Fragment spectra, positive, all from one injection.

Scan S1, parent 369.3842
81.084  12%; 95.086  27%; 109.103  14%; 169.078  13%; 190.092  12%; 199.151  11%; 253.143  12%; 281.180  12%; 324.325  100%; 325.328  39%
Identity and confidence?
C23H49N2O+; most likely C23H48N2O as [M+H]+. No structure assigned. RT 5.0 min.

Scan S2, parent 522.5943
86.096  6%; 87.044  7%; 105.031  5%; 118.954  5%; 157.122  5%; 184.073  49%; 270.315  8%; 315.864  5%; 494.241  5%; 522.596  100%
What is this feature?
Low-mass fragments fit 87.044 C4H7O2+, 86.096 C5H12N+. RT 6.4 min.

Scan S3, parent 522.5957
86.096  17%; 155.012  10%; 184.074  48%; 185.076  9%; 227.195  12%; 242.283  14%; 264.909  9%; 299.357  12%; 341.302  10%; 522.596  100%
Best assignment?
Low-mass fragments fit 86.096 C5H12N+. RT 7.3 min.

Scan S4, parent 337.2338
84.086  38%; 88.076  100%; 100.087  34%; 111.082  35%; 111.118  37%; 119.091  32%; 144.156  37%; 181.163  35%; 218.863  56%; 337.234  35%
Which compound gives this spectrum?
Low-mass fragments fit 111.118 C8H15+, 88.076 C4H10NO+. RT 10.1 min.

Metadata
Species named by the depositors: Homo sapiens
Mass spectrometer: maXis
Preparation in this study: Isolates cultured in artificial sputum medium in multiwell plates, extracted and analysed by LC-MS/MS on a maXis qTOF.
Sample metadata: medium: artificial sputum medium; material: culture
Project: CF Strains ASM Media
